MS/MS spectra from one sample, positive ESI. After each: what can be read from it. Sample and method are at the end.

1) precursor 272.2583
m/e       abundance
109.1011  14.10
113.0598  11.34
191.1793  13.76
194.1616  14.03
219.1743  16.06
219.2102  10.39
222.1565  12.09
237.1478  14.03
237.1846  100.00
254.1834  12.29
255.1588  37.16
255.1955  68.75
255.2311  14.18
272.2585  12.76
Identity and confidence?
Best ion formula, uncertain: C16H34NO2+. Much of the strong signal is not assigned to this ion. tR 3.6 min.

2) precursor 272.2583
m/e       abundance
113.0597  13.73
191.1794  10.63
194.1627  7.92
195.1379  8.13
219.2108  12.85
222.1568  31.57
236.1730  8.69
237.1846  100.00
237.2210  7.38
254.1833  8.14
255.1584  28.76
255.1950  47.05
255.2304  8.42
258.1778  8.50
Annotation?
Best ion formula, uncertain: C16H34NO2+. Much of the strong signal is not assigned to this ion. tR 3.6 min.

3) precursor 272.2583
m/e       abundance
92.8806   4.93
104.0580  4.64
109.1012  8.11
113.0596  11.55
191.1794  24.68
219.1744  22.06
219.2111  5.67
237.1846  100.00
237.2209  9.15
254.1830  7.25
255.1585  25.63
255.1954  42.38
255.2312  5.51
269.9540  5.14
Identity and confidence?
Best ion formula, uncertain: C16H34NO2+. Much of the strong signal is not assigned to this ion. tR 3.7 min.

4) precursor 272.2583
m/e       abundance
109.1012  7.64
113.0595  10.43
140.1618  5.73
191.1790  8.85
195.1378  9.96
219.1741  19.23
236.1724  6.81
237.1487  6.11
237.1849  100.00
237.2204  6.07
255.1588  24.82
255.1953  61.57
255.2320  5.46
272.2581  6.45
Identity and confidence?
Best ion formula, uncertain: C16H34NO2+. Much of the strong signal is not assigned to this ion. tR 3.7 min.

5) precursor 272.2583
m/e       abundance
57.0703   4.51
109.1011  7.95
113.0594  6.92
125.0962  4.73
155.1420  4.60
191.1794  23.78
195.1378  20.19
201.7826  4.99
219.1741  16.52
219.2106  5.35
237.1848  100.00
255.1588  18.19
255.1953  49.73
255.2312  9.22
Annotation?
Best ion formula, uncertain: C16H34NO2+. Much of the strong signal is not assigned to this ion. tR 3.7 min.

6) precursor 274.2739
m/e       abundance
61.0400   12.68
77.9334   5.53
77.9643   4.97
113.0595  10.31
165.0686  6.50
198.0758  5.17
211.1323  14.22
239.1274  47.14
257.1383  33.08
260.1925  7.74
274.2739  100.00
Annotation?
Composition C16H36NO2+; not identified further. This scan alone may not settle the call. tR 3.7 min.

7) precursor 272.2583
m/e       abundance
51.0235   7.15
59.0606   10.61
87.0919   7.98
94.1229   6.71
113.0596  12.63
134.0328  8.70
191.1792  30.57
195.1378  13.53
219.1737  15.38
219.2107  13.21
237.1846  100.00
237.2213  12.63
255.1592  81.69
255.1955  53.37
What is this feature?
Best ion formula, uncertain: C16H34NO2+. Much of the strong signal is not assigned to this ion. tR 3.7 min.

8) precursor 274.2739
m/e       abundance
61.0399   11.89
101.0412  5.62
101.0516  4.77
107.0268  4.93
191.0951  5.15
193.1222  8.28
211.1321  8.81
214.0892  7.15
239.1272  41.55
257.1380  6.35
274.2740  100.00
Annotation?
Composition C16H36NO2+; not identified further. This scan alone may not settle the call. tR 3.7 min.

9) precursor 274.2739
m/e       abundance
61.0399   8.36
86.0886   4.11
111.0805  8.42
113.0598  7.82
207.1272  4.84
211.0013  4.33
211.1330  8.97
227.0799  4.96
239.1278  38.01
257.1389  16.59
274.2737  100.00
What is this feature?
Composition C16H36NO2+; not identified further. This scan alone may not settle the call. tR 3.7 min.

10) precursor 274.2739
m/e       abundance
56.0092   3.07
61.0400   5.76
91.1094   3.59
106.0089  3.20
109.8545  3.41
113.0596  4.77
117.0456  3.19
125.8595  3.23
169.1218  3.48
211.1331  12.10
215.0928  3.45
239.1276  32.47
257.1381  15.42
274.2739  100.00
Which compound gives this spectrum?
Composition C16H36NO2+; not identified further. This scan alone may not settle the call. tR 3.7 min.

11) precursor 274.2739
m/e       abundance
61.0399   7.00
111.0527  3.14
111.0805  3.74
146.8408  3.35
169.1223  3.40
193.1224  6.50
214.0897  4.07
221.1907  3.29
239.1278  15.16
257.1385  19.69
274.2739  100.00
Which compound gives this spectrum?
Composition C16H36NO2+; not identified further. This scan alone may not settle the call. tR 3.7 min.

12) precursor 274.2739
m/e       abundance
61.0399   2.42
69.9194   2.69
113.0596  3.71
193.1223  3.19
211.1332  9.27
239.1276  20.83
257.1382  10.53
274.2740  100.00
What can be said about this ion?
Best ion formula, uncertain: C16H36NO2+. tR 3.7 min.

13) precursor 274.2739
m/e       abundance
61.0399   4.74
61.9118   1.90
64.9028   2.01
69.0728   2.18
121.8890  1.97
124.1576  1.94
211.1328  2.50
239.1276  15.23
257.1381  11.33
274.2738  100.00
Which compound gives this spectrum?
Composition C16H36NO2+; not identified further. This scan alone may not settle the call. tR 3.8 min.

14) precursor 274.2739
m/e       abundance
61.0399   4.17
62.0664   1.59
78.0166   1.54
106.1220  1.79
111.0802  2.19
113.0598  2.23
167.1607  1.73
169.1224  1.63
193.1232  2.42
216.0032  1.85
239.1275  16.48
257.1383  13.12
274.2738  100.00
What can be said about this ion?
Composition C16H36NO2+; not identified further. This scan alone may not settle the call. tR 3.8 min.

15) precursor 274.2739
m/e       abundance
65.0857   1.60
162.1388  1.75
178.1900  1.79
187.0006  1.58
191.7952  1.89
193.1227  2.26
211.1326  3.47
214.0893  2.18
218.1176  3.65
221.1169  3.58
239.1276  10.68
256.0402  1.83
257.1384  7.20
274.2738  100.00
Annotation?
Composition C16H36NO2+; not identified further. This scan alone may not settle the call. tR 3.8 min.

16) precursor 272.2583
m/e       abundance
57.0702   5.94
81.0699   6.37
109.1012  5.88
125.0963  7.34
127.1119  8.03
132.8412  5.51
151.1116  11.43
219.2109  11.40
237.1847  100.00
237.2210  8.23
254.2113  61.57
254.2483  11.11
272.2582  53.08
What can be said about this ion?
Composition C16H34NO2+; not identified further. Much of the strong signal is not assigned to this ion. tR 3.8 min.

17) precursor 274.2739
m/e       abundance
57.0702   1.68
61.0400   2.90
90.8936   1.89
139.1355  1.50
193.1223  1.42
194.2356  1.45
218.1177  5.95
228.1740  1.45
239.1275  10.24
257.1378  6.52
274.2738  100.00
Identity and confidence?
Best ion formula, uncertain: C16H36NO2+. tR 3.9 min.

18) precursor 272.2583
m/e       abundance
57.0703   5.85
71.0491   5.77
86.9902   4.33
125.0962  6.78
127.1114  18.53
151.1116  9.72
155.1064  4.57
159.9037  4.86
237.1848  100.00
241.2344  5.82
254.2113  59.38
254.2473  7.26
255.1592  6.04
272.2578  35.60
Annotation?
Composition C16H34NO2+; not identified further. Much of the strong signal is not assigned to this ion. tR 3.9 min.

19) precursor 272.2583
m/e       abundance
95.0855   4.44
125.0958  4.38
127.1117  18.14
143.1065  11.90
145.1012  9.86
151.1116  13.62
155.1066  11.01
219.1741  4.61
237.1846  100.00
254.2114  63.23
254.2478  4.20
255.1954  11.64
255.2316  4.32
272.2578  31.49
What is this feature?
Composition C16H34NO2+; not identified further. Much of the strong signal is not assigned to this ion. tR 3.9 min.

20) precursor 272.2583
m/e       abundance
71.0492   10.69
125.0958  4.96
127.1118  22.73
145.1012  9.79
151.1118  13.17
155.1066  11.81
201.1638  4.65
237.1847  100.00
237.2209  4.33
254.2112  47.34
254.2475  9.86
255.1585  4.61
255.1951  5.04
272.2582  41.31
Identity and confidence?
Composition C16H34NO2+; not identified further. Much of the strong signal is not assigned to this ion. tR 3.9 min.

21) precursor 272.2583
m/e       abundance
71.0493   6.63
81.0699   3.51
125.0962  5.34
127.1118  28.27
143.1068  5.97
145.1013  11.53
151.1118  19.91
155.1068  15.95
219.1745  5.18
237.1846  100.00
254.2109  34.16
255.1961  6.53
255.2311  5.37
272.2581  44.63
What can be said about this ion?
Composition C16H34NO2+; not identified further. Much of the strong signal is not assigned to this ion. tR 3.9 min.

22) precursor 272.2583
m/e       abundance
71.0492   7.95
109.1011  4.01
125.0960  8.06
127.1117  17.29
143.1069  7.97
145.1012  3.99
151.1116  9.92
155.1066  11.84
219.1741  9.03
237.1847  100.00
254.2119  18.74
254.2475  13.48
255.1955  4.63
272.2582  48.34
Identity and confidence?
Composition C16H34NO2+; not identified further. Much of the strong signal is not assigned to this ion. tR 3.9 min.

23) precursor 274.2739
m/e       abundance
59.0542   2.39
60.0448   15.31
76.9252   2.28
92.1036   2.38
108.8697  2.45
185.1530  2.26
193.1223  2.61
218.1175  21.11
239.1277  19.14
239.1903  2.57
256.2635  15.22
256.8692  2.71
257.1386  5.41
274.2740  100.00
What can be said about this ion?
Composition C16H36NO2+; not identified further. This scan alone may not settle the call. tR 3.9 min.

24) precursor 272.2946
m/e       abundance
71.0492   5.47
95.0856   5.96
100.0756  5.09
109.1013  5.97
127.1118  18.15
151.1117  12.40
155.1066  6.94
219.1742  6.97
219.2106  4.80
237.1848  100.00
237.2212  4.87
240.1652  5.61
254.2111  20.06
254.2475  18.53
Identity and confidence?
Best ion formula, uncertain: C17H38NO+. This scan alone may not settle the call. Much of the strong signal is not assigned to this ion. tR 3.9 min.

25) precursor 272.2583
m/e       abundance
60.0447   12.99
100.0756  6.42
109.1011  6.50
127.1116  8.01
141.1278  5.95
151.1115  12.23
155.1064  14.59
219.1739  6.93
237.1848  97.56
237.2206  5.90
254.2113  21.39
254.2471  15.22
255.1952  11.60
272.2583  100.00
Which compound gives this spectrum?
Composition C16H34NO2+; not identified further. Much of the strong signal is not assigned to this ion. tR 3.9 min.

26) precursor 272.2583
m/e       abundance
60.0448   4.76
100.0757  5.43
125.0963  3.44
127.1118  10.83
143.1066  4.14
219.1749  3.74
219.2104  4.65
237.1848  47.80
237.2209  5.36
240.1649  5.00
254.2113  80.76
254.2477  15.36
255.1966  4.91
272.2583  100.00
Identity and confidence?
Composition C16H34NO2+; not identified further. Much of the strong signal is not assigned to this ion. tR 3.9 min.

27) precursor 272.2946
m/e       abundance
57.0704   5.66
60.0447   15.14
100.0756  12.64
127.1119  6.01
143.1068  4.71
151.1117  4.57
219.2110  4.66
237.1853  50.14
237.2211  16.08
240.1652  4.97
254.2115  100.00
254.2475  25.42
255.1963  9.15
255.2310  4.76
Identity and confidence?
Best ion formula, uncertain: C17H38NO+. This scan alone may not settle the call. Much of the strong signal is not assigned to this ion. tR 3.9 min.

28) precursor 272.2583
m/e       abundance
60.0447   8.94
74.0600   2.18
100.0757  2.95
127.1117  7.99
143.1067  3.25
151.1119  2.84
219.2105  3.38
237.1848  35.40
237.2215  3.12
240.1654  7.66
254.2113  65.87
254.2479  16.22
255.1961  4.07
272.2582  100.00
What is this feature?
Composition C16H34NO2+; not identified further. tR 3.9 min.

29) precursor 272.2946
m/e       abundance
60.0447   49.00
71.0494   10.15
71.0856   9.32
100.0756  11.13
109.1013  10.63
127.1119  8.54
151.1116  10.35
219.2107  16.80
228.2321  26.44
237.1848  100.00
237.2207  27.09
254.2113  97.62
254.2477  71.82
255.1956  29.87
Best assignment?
Best ion formula, uncertain: C17H38NO+. This scan alone may not settle the call. tR 4.0 min.

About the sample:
Study organism: Bacteroidetes
Instrument: Q Exactive
Preparation in this study: Q Exactive LC-MS/MS of sphingolipid standards and a Bacteroides extract at stepped collision energies of 10 to 50.
Run details: genotype: wild type; method: MS/MS collision energy 10
Title: Analysis of sphingolipids produced by commensal Bacteroides
Keywords: sphingolipids, bacteria, Bacteroides, microbiome, ceramides
